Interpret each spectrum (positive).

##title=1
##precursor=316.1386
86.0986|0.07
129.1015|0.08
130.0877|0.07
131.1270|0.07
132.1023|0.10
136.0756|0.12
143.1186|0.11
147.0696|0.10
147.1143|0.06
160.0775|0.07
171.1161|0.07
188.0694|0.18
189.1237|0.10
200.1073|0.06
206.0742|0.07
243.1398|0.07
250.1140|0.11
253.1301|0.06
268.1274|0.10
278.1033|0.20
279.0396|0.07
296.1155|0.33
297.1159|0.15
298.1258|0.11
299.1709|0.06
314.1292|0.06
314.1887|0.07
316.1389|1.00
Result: Tentative composition C12H23NNaO7+. This ion alone may not settle the call. RT = 0.6 min

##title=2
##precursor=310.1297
86.0971|0.53 (C5H12N+)
95.0496|0.16 (C6H7O+)
120.0822|0.67 (C8H10N+)
121.1021|0.35 (C9H13+)
123.0528|0.21
123.1152|0.18
129.0937|0.18
132.1032|1.00 (C6H14NO2+)
133.1025|0.22 (C10H13+)
136.0739|0.19
149.1345|0.22 (C11H17+)
165.0617|0.18
166.0725|0.21 (C5H12NO5+)
166.0865|0.18 (C9H12NO2+)
213.1268|0.31
232.0742|0.17
245.2285|0.18
247.2387|0.20
250.1077|0.22 (C13H16NO4+)
263.2408|0.30
265.1318|0.19
265.2390|0.28
272.1118|0.32
274.1370|0.16
276.1009|0.16
294.1000|0.42 (C14H16NO6+)
308.1397|0.23
310.1331|0.62 (precursor)
Result: Tentative composition C15H20NO6+. Estimated probability 0.59. RT = 0.7 min

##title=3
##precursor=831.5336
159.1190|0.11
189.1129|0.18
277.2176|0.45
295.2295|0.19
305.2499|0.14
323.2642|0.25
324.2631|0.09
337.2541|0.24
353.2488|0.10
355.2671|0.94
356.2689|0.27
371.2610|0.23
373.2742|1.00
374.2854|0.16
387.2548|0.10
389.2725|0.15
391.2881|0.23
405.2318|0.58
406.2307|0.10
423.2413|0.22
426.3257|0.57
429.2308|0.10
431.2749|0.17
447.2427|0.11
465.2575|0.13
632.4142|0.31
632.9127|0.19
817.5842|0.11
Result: Small ions: 159.1190 C12H15+. RT = 5.1 min

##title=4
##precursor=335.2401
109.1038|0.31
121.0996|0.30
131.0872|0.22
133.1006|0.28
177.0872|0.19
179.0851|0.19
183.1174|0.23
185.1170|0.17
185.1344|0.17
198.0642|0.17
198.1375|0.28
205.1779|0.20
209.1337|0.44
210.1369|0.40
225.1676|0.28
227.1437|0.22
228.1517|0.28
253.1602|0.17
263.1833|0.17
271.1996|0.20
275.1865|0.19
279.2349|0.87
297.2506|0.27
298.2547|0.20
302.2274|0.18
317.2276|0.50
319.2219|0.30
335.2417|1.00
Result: Tentative composition C24H31O+. This ion alone may not settle the call. Much of the strong signal is not assigned to this ion. RT = 5.2 min

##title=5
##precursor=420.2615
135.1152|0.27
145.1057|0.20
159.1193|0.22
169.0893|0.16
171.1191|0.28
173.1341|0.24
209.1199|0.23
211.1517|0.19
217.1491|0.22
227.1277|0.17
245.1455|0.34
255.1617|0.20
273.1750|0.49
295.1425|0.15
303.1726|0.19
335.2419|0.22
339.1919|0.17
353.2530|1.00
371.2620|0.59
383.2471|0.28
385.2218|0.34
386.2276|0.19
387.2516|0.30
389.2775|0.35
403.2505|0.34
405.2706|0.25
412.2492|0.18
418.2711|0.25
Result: Small ions: 173.1341 C13H17+. RT = 5.4 min

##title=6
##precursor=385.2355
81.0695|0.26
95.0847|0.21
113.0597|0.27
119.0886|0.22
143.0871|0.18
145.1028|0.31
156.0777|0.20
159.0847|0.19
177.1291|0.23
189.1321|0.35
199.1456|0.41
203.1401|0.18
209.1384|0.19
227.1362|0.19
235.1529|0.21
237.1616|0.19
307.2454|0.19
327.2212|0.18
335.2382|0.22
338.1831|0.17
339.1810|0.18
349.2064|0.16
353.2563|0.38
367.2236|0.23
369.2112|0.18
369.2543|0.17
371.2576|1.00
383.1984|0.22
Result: Tentative composition C24H33O4+. This scan alone may not settle the call. Much of the strong signal is not assigned to this ion. RT = 5.5 min

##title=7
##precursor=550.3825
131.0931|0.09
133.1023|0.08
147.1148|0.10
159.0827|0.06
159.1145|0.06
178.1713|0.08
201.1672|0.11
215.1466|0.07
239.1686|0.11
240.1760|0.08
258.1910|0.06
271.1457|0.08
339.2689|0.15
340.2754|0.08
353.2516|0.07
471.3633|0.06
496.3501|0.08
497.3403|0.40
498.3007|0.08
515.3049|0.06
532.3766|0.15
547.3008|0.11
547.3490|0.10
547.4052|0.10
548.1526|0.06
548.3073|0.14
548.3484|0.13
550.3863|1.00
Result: Precursor loses 3 H2O to 496.3501. Small ions: 133.1023 C10H13+. RT = 5.6 min

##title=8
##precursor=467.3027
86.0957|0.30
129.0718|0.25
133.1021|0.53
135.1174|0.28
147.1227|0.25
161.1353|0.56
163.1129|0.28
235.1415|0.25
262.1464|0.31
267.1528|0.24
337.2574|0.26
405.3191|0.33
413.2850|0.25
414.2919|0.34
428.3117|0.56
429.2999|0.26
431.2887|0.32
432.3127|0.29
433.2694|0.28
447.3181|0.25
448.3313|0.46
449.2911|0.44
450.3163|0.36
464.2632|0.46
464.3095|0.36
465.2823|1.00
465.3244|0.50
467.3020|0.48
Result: Precursor loses H2O to 449.2911. Small ions: 133.1021 C10H13+, 129.0718 C10H9+, 86.0957 C5H12N+. Commonly read as 86.0957 (leucine or isoleucine immonium), though other structures fit. RT = 6.0 min

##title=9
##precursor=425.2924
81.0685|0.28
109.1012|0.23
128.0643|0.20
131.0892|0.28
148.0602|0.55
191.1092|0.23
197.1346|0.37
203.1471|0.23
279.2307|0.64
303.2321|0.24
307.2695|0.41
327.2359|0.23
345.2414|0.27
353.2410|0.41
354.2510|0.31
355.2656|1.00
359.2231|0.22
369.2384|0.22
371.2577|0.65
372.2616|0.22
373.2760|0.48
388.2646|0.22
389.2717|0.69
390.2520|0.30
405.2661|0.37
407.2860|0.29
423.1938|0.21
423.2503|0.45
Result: Tentative composition C24H41O6+. RT = 6.0 min

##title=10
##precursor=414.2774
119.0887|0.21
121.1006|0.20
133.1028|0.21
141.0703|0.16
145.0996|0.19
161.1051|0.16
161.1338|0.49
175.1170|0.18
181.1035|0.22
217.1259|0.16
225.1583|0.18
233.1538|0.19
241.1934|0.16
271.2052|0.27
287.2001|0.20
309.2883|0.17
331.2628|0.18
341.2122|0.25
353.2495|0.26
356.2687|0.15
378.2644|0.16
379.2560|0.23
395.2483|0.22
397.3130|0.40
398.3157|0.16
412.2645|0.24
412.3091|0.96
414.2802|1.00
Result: Small ions: 161.1338 C12H17+, 133.1028 C10H13+. RT = 6.4 min

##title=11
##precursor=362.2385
93.0712|0.15 (C7H9+)
95.0844|0.29
99.0819|0.17 (C6H11O+)
126.0228|1.00 (C2H8NO3S+)
128.0689|0.11
137.0603|1.00 (C8H9O2+)
138.0606|0.17 (C4H12NO2S+)
153.1358|0.11
191.1116|0.12 (C9H19O2S+)
193.0950|0.09
219.1759|0.10 (C15H23O+)
219.2080|0.15
237.2178|0.13
243.2088|0.09
253.1094|0.11
305.1976|0.09
310.2816|0.09
318.2520|0.10
319.1511|0.10
324.2042|0.12
327.2635|0.17
329.2365|0.17
329.2699|0.24
345.2459|0.10
345.2768|0.10
360.2564|0.11
360.3065|0.11
362.2393|0.90 (precursor)
Result: Tentative composition C18H36NO4S+. Estimated probability 0.76. RT = 7.1 min

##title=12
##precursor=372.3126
81.0699|0.12 (C6H9+)
95.0858|0.27 (C7H11+)
97.1006|0.07 (C7H13+)
109.1018|0.11 (C8H13+)
112.0292|0.07
123.1180|0.24 (C9H15+)
131.0032|0.16
133.1026|0.10 (C10H13+)
135.1180|0.06 (C10H15+)
137.1353|0.07
147.1194|0.06
149.0131|0.15
149.1351|0.08
151.1495|0.08 (C11H19+)
161.1382|0.07
163.1480|0.07 (C12H19+)
165.1650|0.09 (C12H21+)
167.0251|0.06
175.1512|0.09
179.1806|0.09 (C13H23+)
245.2295|0.49 (C18H29+)
263.2393|1.00 (C18H31O+)
264.2427|0.18
319.1960|0.09
337.2060|0.32
337.2759|0.58 (C21H37O3+)
338.2807|0.11
355.2868|0.18 (C21H39O4+)
Result: C21H42NO4+; most likely C21H38O4 as [M+NH4]+. No structure assigned. Estimated probability 0.97. RT = 9.0 min

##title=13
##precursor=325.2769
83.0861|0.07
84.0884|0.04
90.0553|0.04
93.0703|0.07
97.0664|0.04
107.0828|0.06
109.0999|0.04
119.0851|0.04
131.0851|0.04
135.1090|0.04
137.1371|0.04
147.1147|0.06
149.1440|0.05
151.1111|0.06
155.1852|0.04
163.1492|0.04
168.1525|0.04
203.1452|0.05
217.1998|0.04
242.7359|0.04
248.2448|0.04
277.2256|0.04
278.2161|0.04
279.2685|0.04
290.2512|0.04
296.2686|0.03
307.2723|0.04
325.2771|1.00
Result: Composition C20H37O3+; not identified further. This scan alone may not settle the call. RT = 9.2 min

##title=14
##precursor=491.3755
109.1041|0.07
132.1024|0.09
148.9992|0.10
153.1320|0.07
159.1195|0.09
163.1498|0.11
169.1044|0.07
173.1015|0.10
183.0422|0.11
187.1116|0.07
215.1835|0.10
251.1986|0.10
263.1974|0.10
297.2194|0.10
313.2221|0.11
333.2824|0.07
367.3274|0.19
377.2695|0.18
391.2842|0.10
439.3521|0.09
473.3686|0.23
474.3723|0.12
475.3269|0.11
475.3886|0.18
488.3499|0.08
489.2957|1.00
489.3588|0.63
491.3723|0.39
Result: Tentative composition C30H51O5+. RT = 10.5 min

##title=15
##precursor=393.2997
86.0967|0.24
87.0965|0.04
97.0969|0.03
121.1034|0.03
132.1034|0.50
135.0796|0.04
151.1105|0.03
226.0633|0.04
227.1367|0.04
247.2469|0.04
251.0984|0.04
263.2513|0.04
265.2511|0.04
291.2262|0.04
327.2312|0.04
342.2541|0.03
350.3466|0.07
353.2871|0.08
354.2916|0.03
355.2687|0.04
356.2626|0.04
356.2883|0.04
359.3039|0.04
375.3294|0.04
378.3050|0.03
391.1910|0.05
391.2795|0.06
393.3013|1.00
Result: Small ions: 121.1034 C9H13+, 86.0967 C5H12N+. Commonly read as 86.0967 (leucine or isoleucine immonium), though other structures fit. RT = 10.5 min

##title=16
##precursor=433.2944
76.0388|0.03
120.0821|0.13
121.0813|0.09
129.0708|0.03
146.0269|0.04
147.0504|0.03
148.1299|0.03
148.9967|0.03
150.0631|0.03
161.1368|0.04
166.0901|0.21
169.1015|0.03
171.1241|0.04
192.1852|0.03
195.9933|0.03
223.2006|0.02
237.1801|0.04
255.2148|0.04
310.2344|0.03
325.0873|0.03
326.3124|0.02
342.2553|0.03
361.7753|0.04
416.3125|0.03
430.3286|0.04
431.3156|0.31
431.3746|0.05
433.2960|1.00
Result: Small ions: 129.0708 C10H9+, 120.0821 C8H10N+, 76.0388 C2H6NO2+. Commonly read as 120.0821 (phenylalanine immonium), though other structures fit. RT = 10.6 min

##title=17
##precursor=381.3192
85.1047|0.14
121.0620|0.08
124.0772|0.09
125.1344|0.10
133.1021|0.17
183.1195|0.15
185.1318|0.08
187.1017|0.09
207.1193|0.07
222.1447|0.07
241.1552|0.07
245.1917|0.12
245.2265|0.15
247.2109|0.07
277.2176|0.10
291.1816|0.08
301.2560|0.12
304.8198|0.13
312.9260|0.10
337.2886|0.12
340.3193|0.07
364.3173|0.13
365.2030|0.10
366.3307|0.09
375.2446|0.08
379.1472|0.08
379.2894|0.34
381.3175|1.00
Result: Small ions: 133.1021 C10H13+, 125.1344 C9H17+. RT = 12.4 min

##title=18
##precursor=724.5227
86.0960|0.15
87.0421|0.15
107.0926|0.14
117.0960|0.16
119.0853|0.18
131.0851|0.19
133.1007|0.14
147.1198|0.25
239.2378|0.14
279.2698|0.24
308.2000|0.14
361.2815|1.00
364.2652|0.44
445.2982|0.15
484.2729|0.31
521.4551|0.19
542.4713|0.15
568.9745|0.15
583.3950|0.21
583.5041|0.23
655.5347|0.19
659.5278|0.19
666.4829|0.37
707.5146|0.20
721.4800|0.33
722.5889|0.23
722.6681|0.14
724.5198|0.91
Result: Precursor loses C2H8NO4P to 583.5041. Small ions: 86.0960 C5H12N+. Commonly read as 86.0960 (leucine or isoleucine immonium), though other structures fit. RT = 13.8 min

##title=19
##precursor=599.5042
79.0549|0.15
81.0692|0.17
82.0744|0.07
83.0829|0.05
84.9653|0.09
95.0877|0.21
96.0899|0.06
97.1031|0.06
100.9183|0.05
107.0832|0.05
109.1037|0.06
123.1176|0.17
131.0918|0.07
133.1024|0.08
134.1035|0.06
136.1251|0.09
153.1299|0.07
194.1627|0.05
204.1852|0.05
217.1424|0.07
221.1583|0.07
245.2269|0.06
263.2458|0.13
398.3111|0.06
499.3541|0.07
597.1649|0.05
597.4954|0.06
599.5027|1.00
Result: Small ions: 133.1024 C10H13+, 123.1176 C9H15+, 97.1031 C7H13+, 79.0549 C6H7+. RT = 14.3 min

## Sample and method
Species: Mus musculus
Instrument: maXis
Preparation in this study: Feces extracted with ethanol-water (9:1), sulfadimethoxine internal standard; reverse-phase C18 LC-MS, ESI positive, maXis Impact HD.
Treatment: high-fat diet
Method: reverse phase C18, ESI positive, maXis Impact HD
Health: NASH, HCC, CD8KO
Extract: ethanol-water (9:1)
Antibiotics: none
Material: feces
Genotype: Cd8a knockout
Time: 11 months
Strain: C57Bl/6
Dataset: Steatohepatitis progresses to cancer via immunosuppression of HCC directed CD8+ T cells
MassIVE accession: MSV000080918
